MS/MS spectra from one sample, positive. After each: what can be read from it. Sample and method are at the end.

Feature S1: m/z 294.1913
187.0964 = 100.0
117.0909 = 45.1 (C6H13O2+)
111.0440 = 38.8 (C6H7O2+)
155.0702 = 33.6 (C8H11O3+)
143.0702 = 25.8 (C7H11O3+)
115.0753 = 24.7 (C6H11O2+)
161.0808 = 23.6 (C7H13O4+)
135.1015 = 16.5 (C6H15O3+)
129.0545 = 14.1 (C6H9O3+)
83.0492 = 6.8 (C5H7O+)
227.1277 = 5.6 (C12H19O4+)
97.0648 = 4.7 (C6H9O+)
89.0597 = 4.7 (C4H9O2+)
245.1384 = 4.2 (C12H21O5+)
277.1664 = 4.0
99.0804 = 2.4
157.0497 = 2.3
103.0389 = 2.0
263.1489 = 1.5
101.0596 = 1.1
157.0860 = 1.1
Assignment: Ion C13H28NO6+, likely [M+NH4]+ of C13H24O6; structure open. Eluted at 7.2 min.

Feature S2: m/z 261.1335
101.0598 = 100.0 (C5H9O2+)
111.0441 = 81.6 (C6H7O2+)
115.0755 = 56.2 (C6H11O2+)
129.0547 = 43.5 (C6H9O3+)
143.0704 = 40.4 (C7H11O3+)
161.0811 = 30.7 (C7H13O4+)
83.0494 = 17.5 (C5H7O+)
97.0649 = 9.0 (C6H9O+)
147.0653 = 5.0 (C6H11O4+)
247.1181 = 3.7
243.1381 = 3.1
115.0392 = 2.7
201.0910 = 2.5
201.1275 = 2.2
215.1440 = 1.9
187.1115 = 1.6
179.1066 = 1.6
243.1012 = 1.6
173.0961 = 1.6
173.1328 = 1.5
129.0911 = 1.4
145.1010 = 1.4
Assignment: Ion C12H21O6+, likely [M+H]+ of C12H20O6; structure open. Eluted at 7.8 min.

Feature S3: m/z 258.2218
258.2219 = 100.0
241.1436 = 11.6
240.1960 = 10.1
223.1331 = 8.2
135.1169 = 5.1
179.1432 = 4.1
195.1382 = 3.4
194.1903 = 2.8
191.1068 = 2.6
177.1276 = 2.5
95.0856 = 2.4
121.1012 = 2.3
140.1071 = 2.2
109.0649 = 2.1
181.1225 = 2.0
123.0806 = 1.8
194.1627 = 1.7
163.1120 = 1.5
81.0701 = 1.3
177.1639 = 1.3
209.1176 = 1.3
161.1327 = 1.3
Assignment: By mass alone: 161.1327 C12H17+, 135.1169 C10H15+, 121.1012 C9H13+, 95.0856 C7H11+, 81.0701 C6H9+. Eluted at 8.1 min.

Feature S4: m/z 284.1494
267.1595 = 100.0
249.1488 = 81.1
235.1333 = 33.3
221.1537 = 31.6
266.1845 = 30.1
231.1382 = 29.6
149.0965 = 28.5 (C10H13O+)
207.1380 = 24.9 (C13H19O2+)
121.1015 = 24.1 (C9H13+)
189.1274 = 22.8 (C13H17O+)
131.0856 = 21.0 (C10H11+)
107.0857 = 20.1 (C8H11+)
165.0910 = 19.3 (C10H13O2+)
119.0859 = 19.0 (C9H11+)
207.1022 = 18.6 (C12H15O3+)
133.1012 = 18.4 (C10H13+)
95.0856 = 16.5 (C7H11+)
177.0912 = 16.1 (C11H13O2+)
175.1119 = 15.6 (C12H15O+)
93.0699 = 15.2 (C7H9+)
249.1138 = 14.7
203.1432 = 14.4
Assignment: Tentative composition C14H22NO5+. Another ion of the same compound would help confirm this. Eluted at 7.8 min.

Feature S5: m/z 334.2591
174.9527 = 100.0
221.1539 = 98.8 (C14H21O2+)
253.1802 = 39.0 (C15H25O3+)
193.1588 = 15.2
141.0911 = 14.4 (C8H13O2+)
289.2015 = 12.5 (C15H29O5+)
239.1644 = 11.7 (C14H23O3+)
113.0961 = 10.9 (C7H13O+)
317.1750 = 10.4
129.0547 = 9.1 (C6H9O3+)
137.0599 = 8.2 (C8H9O2+)
81.0701 = 8.0 (C6H9+)
271.1920 = 7.2
85.1013 = 7.2 (C6H13+)
91.0544 = 6.9 (C7H7+)
299.1641 = 6.7
111.0442 = 6.7 (C6H7O2+)
95.0855 = 6.4 (C7H11+)
123.0805 = 6.4 (C8H11O+)
165.0909 = 6.3 (C10H13O2+)
107.0856 = 6.2 (C8H11+)
93.0699 = 6.2 (C7H9+)
Assignment: Ion C17H36NO5+, likely [M+NH4]+ of C17H32O5; structure open. Eluted at 8.2 min.

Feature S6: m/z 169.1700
169.1700 = 100.0 (C10H21N2+ (precursor))
86.0965 = 89.8 (C5H12N+)
109.1012 = 12.3 (C8H13+)
113.1073 = 8.7 (C6H13N2+)
109.0649 = 8.0
81.0701 = 5.3 (C6H9+)
123.1168 = 4.3 (C9H15+)
95.0856 = 4.2 (C7H11+)
123.0077 = 3.1
123.0804 = 3.1
93.0699 = 2.9
119.0856 = 2.3
137.0962 = 2.2
85.0649 = 2.1
111.0806 = 2.0
95.0492 = 1.8
151.1119 = 1.7
133.1013 = 1.6
125.1074 = 1.6
107.0856 = 1.5
124.1120 = 1.5
141.0547 = 1.3
Assignment: Ion C10H21N2+, likely [M+H]+ of C10H20N2; structure open. Eluted at 6.6 min.

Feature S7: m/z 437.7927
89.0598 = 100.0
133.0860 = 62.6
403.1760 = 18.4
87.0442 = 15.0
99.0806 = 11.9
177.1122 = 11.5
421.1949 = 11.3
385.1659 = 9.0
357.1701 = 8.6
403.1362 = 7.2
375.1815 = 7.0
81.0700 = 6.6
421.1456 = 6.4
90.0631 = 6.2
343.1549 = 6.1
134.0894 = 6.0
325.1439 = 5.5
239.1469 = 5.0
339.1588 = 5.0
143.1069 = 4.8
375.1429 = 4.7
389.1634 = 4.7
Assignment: By mass alone: 133.0860 C6H13O3+, 99.0806 C6H11O+, 89.0598 C4H9O2+, 87.0442 C4H7O2+, 81.0700 C6H9+. Often a marker: 133.0860 (polyethylene glycol unit), 89.0598 (polyethylene glycol unit); isomers are possible. Eluted at 6.1 min.

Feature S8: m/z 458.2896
458.2905 = 100.0 (C27H40NO5+ (precursor))
315.1592 = 27.3 (C19H23O4+)
297.1485 = 26.1 (C19H21O3+)
269.1539 = 24.4 (C18H21O2+)
95.0856 = 24.1 (C7H11+)
145.1012 = 21.9 (C11H13+)
251.1441 = 19.9 (C18H19O+)
161.0962 = 18.7 (C11H13O+)
333.1702 = 17.6 (C19H25O5+)
157.1013 = 16.4 (C12H13+)
423.1561 = 15.9
363.1442 = 15.8
173.0961 = 15.4 (C12H13O+)
159.1170 = 15.3 (C12H15+)
119.0855 = 14.1 (C9H11+)
409.1438 = 14.1
391.1333 = 14.1
107.0854 = 13.4 (C8H11+)
109.0648 = 11.7 (C7H9O+)
183.1171 = 11.4 (C14H15+)
133.1013 = 11.2 (C10H13+)
317.1387 = 11.2 (C18H21O5+)
Assignment: The ion is C27H40NO5+. This scan alone may not settle the call. Eluted at 7.1 min.

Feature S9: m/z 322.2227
305.1754 = 100.0
287.1646 = 80.4
135.0441 = 80.1 (C8H7O2+)
290.1404 = 53.4
107.0493 = 51.1 (C7H7O+)
101.0599 = 48.2 (C5H9O2+)
83.0858 = 45.4 (C6H11+)
305.1391 = 42.3
259.1693 = 37.4
134.0961 = 36.1
194.1179 = 34.0
109.0648 = 33.5 (C7H9O+)
290.1759 = 32.8
169.0862 = 32.2 (C9H13O3+)
121.0648 = 31.8 (C8H9O+)
129.0547 = 31.6 (C6H9O3+)
262.1469 = 29.0
304.1609 = 26.9
81.0701 = 25.8 (C6H9+)
199.0966 = 25.5
95.0858 = 24.9 (C7H11+)
159.1172 = 24.6 (C12H15+)
Assignment: The ion is C15H32NO6+. This scan alone may not settle the call. Eluted at 8.1 min.

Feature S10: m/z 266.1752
161.0963 = 100.0 (C11H13O+)
207.1018 = 36.8 (C12H15O3+)
131.0341 = 31.8
89.0598 = 16.3
101.0598 = 9.4 (C5H9O2+)
119.0857 = 8.5 (C9H11+)
225.1123 = 8.1
203.1435 = 5.2 (C14H19O+)
193.0709 = 3.8
249.1517 = 3.8
231.1384 = 3.1
145.1224 = 2.3
101.0962 = 2.2
206.1169 = 1.6
145.0863 = 1.4
131.0706 = 1.3
217.1438 = 1.1
Assignment: Ion C15H24NO3+, likely [M+NH4]+ of C15H20O3; structure open. Eluted at 7.8 min.

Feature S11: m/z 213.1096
213.1101 = 100.0 (C9H18NaO4+ (precursor))
135.0805 = 61.2 (C9H11O+)
163.0754 = 36.2
93.0699 = 33.0 (C7H9+)
107.0856 = 28.8 (C8H11+)
169.0860 = 20.8
121.0648 = 20.7 (C8H9O+)
195.1381 = 20.7
153.0911 = 18.3 (C9H13O2+)
117.0699 = 18.2 (C9H9+)
139.0754 = 18.1 (C8H11O2+)
135.1168 = 17.1
121.1012 = 16.6 (C9H13+)
181.0861 = 16.6
91.0542 = 14.0 (C7H7+)
177.1276 = 12.5
111.0805 = 12.5 (C7H11O+)
95.0856 = 11.1 (C7H11+)
163.1481 = 11.1
79.0545 = 10.7 (C6H7+)
81.0701 = 10.6 (C6H9+)
149.1327 = 10.3
Assignment: Tentative composition C9H18NaO4+. Eluted at 7.1 min.

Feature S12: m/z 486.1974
187.0966 = 100.0 (C9H15O4+)
155.0704 = 36.3 (C8H11O3+)
111.0441 = 15.8 (C6H7O2+)
433.1945 = 15.0 (C19H31NO10+•)
451.2001 = 13.7
391.1349 = 12.9
89.0599 = 12.7 (C4H9O2+)
373.1658 = 12.4 (C21H25O6+)
451.1463 = 12.2
405.1492 = 11.4
401.1642 = 11.3
373.1277 = 10.9 (C20H21O7+)
419.1336 = 10.9 (C21H23O9+)
299.1279 = 9.9
437.1374 = 9.7
355.1542 = 9.5 (C21H23O5+)
345.1336 = 9.5 (C19H21O6+)
415.1779 = 9.2
133.0861 = 9.2 (C6H13O3+)
405.2015 = 9.1
215.1071 = 8.9 (C14H15O2+)
327.1599 = 8.8 (C20H23O4+)
Assignment: Ion C22H32NO11+, likely [M+NH4]+ of C22H28O11; structure open. This scan alone may not settle the call. Eluted at 6.0 min.

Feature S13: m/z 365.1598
365.1587 = 100.0 (C19H25O7+ (precursor))
347.1863 = 95.7
347.1488 = 77.5 (C19H23O6+)
329.1751 = 76.8
287.1282 = 75.9 (C17H19O4+)
241.1229 = 70.1 (C16H17O2+)
301.1440 = 69.0 (C18H21O4+)
259.1328 = 68.6 (C16H19O3+)
199.1120 = 63.8 (C14H15O+)
227.1070 = 62.9 (C15H15O2+)
213.1275 = 59.0 (C15H17O+)
171.1172 = 58.0 (C13H15+)
157.1015 = 56.4 (C12H13+)
301.1797 = 55.7
133.1012 = 55.5 (C10H13+)
319.1543 = 55.4 (C18H23O5+)
107.0857 = 55.0 (C8H11+)
245.1152 = 54.0
217.1223 = 52.1 (C14H17O2+)
145.1012 = 52.0 (C11H13+)
173.0962 = 51.3 (C12H13O+)
109.0650 = 51.0 (C7H9O+)
Assignment: The ion is C19H25O7+. Eluted at 6.9 min.

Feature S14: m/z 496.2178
461.1785 = 100.0
443.1618 = 54.6
479.1945 = 44.7
415.1751 = 39.8 (C23H27O7+)
429.1541 = 38.2 (C23H25O8+)
89.0598 = 34.6 (C4H9O2+)
355.1543 = 33.7 (C21H23O5+)
401.1566 = 30.5
383.1455 = 29.3
369.1703 = 27.6 (C22H25O5+)
107.0856 = 26.9 (C8H11+)
337.1441 = 26.1 (C21H21O4+)
119.0856 = 26.1 (C9H11+)
121.0651 = 25.9 (C8H9O+)
447.1695 = 25.0
323.1280 = 24.1
159.0809 = 24.1 (C11H11O+)
83.0493 = 24.0 (C5H7O+)
109.0649 = 23.5 (C7H9O+)
295.1330 = 23.0
411.1411 = 23.0
97.0648 = 22.5 (C6H9O+)
Assignment: The ion is C24H34NO10+. Eluted at 6.2 min.

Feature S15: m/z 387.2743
277.2171 = 100.0 (C18H29O2+)
81.0701 = 81.7 (C6H9+)
107.0858 = 77.2 (C8H11+)
105.0700 = 75.4 (C8H9+)
121.1012 = 71.9 (C9H13+)
93.0700 = 65.6 (C7H9+)
95.0857 = 64.2 (C7H11+)
149.0965 = 63.0 (C10H13O+)
109.0651 = 59.7 (C7H9O+)
133.1014 = 58.4 (C10H13+)
95.0492 = 51.8 (C6H7O+)
145.1014 = 48.0 (C11H13+)
109.1012 = 48.0 (C8H13+)
119.0858 = 46.9 (C9H11+)
91.0546 = 46.0 (C7H7+)
171.1167 = 45.4 (C13H15+)
123.0806 = 45.1 (C8H11O+)
83.0494 = 43.1 (C5H7O+)
79.0545 = 42.9 (C6H7+)
147.1170 = 41.2 (C11H15+)
135.0806 = 40.4 (C9H11O+)
121.0649 = 39.5 (C8H9O+)
Assignment: Tentative composition C21H39O6+. Eluted at 7.8 min.

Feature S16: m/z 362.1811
155.0705 = 100.0 (C8H11O3+)
345.1549 = 22.0 (C16H25O8+)
259.1179 = 19.1 (C12H19O6+)
87.0442 = 18.9 (C4H7O2+)
173.0811 = 11.1 (C8H13O4+)
241.1068 = 10.5 (C12H17O5+)
143.0704 = 5.1 (C7H11O3+)
115.0755 = 4.3 (C6H11O2+)
127.1118 = 3.1
327.1582 = 2.6
165.0913 = 2.0
125.0600 = 1.8
109.1012 = 1.8
299.1642 = 1.7
81.0702 = 1.7
83.0492 = 1.7
111.0444 = 1.7
95.0858 = 1.6
183.1016 = 1.6
97.0649 = 1.6
107.0857 = 1.5
119.0860 = 1.4
Assignment: Tentatively CC1CC(=O)OC(C)CC(=O)OC(C)CC(=O)OC(C)CC(=O)O1 (C16H24O8, [M+NH4]+). Eluted at 8.2 min.
Possible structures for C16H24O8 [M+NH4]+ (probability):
- CC1CC(=O)OC(C)CC(=O)OC(C)CC(=O)OC(C)CC(=O)O1: 0.53
- something else: 0.47

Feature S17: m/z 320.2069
111.0442 = 100.0 (C6H7O2+)
143.0705 = 72.1 (C7H11O3+)
115.0755 = 61.0 (C6H11O2+)
129.0548 = 42.5 (C6H9O3+)
161.0813 = 38.5 (C7H13O4+)
289.1287 = 24.6
303.1590 = 21.6
285.1491 = 17.8
257.1534 = 14.6
91.0543 = 14.4 (C7H7+)
97.0648 = 13.9 (C6H9O+)
83.0494 = 13.7 (C5H7O+)
101.0598 = 12.6 (C5H9O2+)
271.1188 = 11.6
302.1808 = 11.2
169.1231 = 10.6 (C10H17O2+)
193.1227 = 10.5 (C12H17O2+)
109.1015 = 10.3 (C8H13+)
147.0656 = 10.1 (C6H11O4+)
93.0701 = 9.3 (C7H9+)
123.0804 = 9.1 (C8H11O+)
81.0701 = 9.0 (C6H9+)
Assignment: Tentative composition C15H30NO6+. Eluted at 8.2 min.

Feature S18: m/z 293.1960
89.0598 = 100.0 (C4H9O2+)
117.0911 = 68.3 (C6H13O2+)
87.0442 = 30.0 (C4H7O2+)
115.0755 = 28.5 (C6H11O2+)
116.0788 = 24.9
103.0754 = 24.4 (C5H11O2+)
145.1225 = 22.4 (C8H17O2+)
233.1173 = 12.8
103.0391 = 11.9 (C4H7O3+)
275.1647 = 11.5
187.1120 = 9.8
137.0598 = 9.4 (C8H9O2+)
111.0442 = 9.3 (C6H7O2+)
173.0965 = 9.3
145.1018 = 9.2 (C11H13+)
119.0856 = 9.2 (C9H11+)
215.1071 = 9.2
159.1170 = 8.7 (C12H15+)
81.0701 = 8.7 (C6H9+)
131.0859 = 8.6 (C10H11+)
107.0855 = 8.5 (C8H11+)
109.0649 = 8.4 (C7H9O+)
Assignment: Ion C14H29O6+, likely [M+H]+ of C14H28O6; structure open. Eluted at 8.3 min.

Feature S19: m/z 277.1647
187.0966 = 100.0 (C9H15O4+)
111.0441 = 68.6 (C6H7O2+)
155.0704 = 60.5
115.0754 = 50.5 (C6H11O2+)
117.0911 = 46.5 (C6H13O2+)
157.0497 = 32.5
129.0547 = 28.8 (C6H9O3+)
143.0704 = 27.1 (C7H11O3+)
83.0493 = 18.2 (C5H7O+)
182.1258 = 16.7
135.1016 = 15.8 (C6H15O3+)
161.0814 = 15.7 (C7H13O4+)
161.0708 = 14.4
97.0648 = 8.9 (C6H9O+)
259.1335 = 8.5
150.0996 = 8.3
89.0598 = 7.4 (C4H9O2+)
107.0856 = 7.0 (C8H11+)
217.1227 = 6.5
171.1170 = 6.0
108.0889 = 5.9
199.0867 = 5.6
Assignment: Tentative composition C13H25O6+. Eluted at 7.2 min.

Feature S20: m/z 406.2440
371.1870 = 100.0
389.2001 = 98.7
346.1659 = 85.5
93.0700 = 57.5 (C7H9+)
81.0702 = 50.9 (C6H9+)
389.1523 = 47.8
343.1904 = 47.0
107.0856 = 43.3 (C8H11+)
119.0855 = 42.9 (C9H11+)
325.1808 = 42.8
105.0701 = 37.9 (C8H9+)
135.0807 = 37.1 (C9H11O+)
371.1428 = 36.8
95.0857 = 36.3 (C7H11+)
143.0703 = 35.3 (C7H11O3+)
113.0599 = 34.4 (C6H9O2+)
145.1015 = 33.9 (C11H13+)
95.0492 = 33.3 (C6H7O+)
111.0445 = 33.1 (C6H7O2+)
111.0807 = 32.9 (C7H11O+)
149.0963 = 32.6 (C10H13O+)
192.1383 = 32.5 (C12H18NO+)
Assignment: The ion is C19H36NO8+. This scan alone may not settle the call. Eluted at 8.1 min.

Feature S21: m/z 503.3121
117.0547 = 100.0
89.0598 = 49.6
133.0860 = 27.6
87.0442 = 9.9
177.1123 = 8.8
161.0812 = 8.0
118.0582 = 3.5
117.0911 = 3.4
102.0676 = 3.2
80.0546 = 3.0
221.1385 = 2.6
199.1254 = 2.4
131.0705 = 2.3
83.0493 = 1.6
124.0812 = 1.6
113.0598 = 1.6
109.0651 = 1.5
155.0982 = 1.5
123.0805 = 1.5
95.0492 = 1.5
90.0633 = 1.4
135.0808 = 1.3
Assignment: By mass alone: 161.0812 C7H13O4+, 133.0860 C6H13O3+, 117.0547 C5H9O3+, 89.0598 C4H9O2+, 87.0442 C4H7O2+. Often a marker: 133.0860 (polyethylene glycol unit), 89.0598 (polyethylene glycol unit); isomers are possible. Eluted at 6.1 min.

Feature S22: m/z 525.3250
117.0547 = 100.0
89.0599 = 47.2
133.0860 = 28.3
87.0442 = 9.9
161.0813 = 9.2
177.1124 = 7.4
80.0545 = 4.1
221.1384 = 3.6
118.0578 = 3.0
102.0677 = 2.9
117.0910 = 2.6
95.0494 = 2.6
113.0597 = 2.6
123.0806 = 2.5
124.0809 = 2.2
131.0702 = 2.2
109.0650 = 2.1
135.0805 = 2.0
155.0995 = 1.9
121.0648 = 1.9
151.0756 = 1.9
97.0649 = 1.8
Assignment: Formula candidates: C29H49O6S+ 0.79. Under C29H49O6S+: peaks explained: 161.0813 C7H13O4+, 117.0547 C5H9O3+, 87.0442 C4H7O2+. Eluted at 6.2 min.

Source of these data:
Source given for the study: environmental samples
MS platform: Q Exactive
Study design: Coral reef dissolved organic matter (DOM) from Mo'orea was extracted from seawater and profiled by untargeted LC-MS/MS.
Method: Q Exactive LC-MS/MS, PPL extract
Setting: coral reef, Mo'orea
Material: seawater DOM (PPL extract)
Title: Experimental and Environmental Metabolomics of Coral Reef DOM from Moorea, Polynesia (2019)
